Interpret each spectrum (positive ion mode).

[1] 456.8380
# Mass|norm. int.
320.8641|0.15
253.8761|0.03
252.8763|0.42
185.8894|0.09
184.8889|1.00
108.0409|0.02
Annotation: Likely inorganic or metal-containing ion. It comes off at 9.1 min.

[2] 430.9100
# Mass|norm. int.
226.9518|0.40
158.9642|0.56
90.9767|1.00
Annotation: Likely inorganic or metal-containing ion. It comes off at 9.2 min.

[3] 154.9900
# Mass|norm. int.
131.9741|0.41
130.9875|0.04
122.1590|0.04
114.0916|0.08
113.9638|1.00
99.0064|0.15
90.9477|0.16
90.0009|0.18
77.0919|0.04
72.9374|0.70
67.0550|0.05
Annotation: Likely inorganic or metal-containing ion. It comes off at 9.2 min.

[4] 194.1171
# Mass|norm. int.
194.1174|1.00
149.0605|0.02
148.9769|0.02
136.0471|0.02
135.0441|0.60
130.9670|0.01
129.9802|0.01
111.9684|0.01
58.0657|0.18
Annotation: Tentatively (4-carboxyphenyl)methyl-trimethylazanium, C[N+](C)(C)Cc1ccc(C(=O)O)cc1 or a related isomer (C11H16NO2, [M]+). It comes off at 9.2 min.
Assigned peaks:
- m/z 194.1174 precursor
- m/z 135.0441 C8H7O2+ (C3H9N lost)
- m/z 58.0657 C3H8N+
Possible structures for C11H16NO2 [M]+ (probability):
- (4-carboxyphenyl)methyl-trimethylazanium, C[N+](C)(C)Cc1ccc(C(=O)O)cc1: 35%
- (3-carboxyphenyl)methyl-trimethylazanium, C[N+](C)(C)Cc1cccc(C(=O)O)c1: 6%
- other: 59%

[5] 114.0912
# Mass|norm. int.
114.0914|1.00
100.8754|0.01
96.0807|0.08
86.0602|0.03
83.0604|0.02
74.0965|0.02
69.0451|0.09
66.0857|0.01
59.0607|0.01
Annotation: The ion is C6H12NO+. It comes off at 9.2 min.

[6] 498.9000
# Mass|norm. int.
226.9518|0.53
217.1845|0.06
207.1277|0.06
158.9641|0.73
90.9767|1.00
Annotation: Probably not a sample metabolite as such: salt cluster ion, C7H3O10F6Na6+. It comes off at 9.3 min.

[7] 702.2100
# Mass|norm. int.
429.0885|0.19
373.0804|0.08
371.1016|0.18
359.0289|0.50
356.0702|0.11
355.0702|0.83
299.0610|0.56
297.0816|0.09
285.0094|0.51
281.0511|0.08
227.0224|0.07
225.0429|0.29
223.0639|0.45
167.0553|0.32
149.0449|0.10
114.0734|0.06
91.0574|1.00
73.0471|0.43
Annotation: Likely siloxane background ion. It comes off at 9.3 min.

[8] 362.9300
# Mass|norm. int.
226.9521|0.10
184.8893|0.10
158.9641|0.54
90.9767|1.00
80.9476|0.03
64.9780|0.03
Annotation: Probably not a sample metabolite as such: salt cluster ion, C2H9O10SNa6+. It comes off at 9.3 min.

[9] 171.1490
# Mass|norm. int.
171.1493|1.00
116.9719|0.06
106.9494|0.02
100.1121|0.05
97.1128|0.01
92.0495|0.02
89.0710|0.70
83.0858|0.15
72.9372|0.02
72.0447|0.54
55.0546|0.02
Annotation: [M+H]+ of C9H18N2O; best candidate, uncertain: 3-Cyclohexyl-1,1-dimethylurea, CN(C)C(=O)NC1CCCCC1. It comes off at 9.3 min.
Assigned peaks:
- m/z 171.1493 precursor
- m/z 100.1121 C6H14N+ (C3H5NO lost)
- m/z 89.0710 C3H9N2O+ (C6H10 lost)
- m/z 83.0858 C6H11+ (C3H8N2O lost)
- m/z 72.0447 C3H6NO+ (C6H13N lost)
Possible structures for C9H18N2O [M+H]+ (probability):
- 3-Cyclohexyl-1,1-dimethylurea, CN(C)C(=O)NC1CCCCC1: 58%
- other: 42%

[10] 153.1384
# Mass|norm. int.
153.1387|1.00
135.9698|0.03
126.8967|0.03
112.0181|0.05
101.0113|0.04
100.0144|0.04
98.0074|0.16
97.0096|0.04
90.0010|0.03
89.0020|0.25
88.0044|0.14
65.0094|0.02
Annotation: The ion is C9H17N2+. Another ion of the same compound would help confirm this. It comes off at 9.4 min.

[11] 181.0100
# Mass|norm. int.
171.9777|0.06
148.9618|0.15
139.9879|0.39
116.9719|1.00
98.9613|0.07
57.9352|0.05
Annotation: Likely inorganic or metal-containing ion. It comes off at 9.4 min.

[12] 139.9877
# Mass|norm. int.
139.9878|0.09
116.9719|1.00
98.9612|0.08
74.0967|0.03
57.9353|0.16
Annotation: Likely inorganic or metal-containing ion. It comes off at 9.5 min.

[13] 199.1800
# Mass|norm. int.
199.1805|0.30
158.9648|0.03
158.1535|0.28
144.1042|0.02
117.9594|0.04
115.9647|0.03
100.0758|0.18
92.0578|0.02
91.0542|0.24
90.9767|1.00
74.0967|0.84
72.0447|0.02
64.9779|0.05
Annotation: Ion formula probably C11H23N2O+. Likely class: Organic carbonic acids and derivatives. It comes off at 9.5 min.
Assigned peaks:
- m/z 199.1805 precursor
- m/z 158.1535 C9H20NO+ (C2H3N lost)
- m/z 100.0758 C5H10NO+ (C6H13N lost)
- m/z 91.0542 C7H7+
- m/z 74.0967 C4H12N+
Possible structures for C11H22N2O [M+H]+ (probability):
- 3-cyclohexyl-1,1-diethylurea, CCN(CC)C(=O)NC1CCCCC1: 49%
- other: 51%

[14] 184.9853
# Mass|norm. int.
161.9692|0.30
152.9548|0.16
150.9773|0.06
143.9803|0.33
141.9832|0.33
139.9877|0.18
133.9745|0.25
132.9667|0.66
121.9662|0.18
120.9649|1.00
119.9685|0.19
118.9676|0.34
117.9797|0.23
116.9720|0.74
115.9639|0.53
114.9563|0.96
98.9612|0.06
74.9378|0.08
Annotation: Likely inorganic or metal-containing ion. It comes off at 9.6 min.

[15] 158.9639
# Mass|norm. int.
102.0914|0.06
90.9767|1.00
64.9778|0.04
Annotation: Likely inorganic or metal-containing ion. It comes off at 9.7 min.

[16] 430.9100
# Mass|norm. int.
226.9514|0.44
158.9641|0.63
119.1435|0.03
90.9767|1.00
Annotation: Likely inorganic or metal-containing ion. It comes off at 9.7 min.

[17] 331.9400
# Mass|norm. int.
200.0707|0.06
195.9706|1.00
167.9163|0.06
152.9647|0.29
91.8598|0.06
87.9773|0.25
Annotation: Likely inorganic or metal-containing ion. It comes off at 9.7 min.

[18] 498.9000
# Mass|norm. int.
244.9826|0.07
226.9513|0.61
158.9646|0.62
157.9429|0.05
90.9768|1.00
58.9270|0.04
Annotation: Probably not a sample metabolite as such: salt cluster ion, C7H3O10F6Na6+. It comes off at 9.8 min.

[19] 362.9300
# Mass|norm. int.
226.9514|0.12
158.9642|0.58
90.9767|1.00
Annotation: Probably not a sample metabolite as such: salt cluster ion, C2H9O10SNa6+. It comes off at 9.8 min.

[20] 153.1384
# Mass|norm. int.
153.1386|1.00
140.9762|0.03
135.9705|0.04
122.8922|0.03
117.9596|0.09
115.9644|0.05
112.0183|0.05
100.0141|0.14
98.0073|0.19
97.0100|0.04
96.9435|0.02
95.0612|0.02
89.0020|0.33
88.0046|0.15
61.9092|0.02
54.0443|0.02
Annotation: Ion formula probably C9H17N2+. This scan alone may not settle the call. It comes off at 9.9 min.

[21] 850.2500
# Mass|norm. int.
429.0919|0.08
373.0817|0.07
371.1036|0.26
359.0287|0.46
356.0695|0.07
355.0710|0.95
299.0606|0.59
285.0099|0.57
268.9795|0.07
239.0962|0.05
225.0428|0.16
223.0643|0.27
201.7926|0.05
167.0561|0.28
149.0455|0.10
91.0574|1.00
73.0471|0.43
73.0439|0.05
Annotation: Likely siloxane background ion. It comes off at 9.9 min.

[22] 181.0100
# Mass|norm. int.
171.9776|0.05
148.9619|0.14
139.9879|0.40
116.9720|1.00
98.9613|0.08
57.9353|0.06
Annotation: Likely inorganic or metal-containing ion. It comes off at 9.9 min.

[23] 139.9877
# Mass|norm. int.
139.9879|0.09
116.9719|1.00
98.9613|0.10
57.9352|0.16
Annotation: Likely inorganic or metal-containing ion. This scan alone may not settle the call. It comes off at 10.0 min.

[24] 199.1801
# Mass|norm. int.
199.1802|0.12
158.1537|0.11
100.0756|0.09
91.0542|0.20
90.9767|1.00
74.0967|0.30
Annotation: Ion formula probably C11H23N2O+. Much of the strong signal is not assigned to this ion. It comes off at 10.0 min.

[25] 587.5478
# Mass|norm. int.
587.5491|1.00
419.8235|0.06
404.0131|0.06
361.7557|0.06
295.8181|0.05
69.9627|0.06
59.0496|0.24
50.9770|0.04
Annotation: Likely inorganic or metal-containing ion. It comes off at 10.1 min.

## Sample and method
Sample origin: Rattus norvegicus
MS platform: Q Exactive
Preparation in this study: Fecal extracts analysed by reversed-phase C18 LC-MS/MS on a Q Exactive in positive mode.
This injection: material: feces; treatment: prebiotic diet
Title: ONR Primary - Rat - fecal
Tags: ONR, Stool, metabolomics, sleep, GNPS
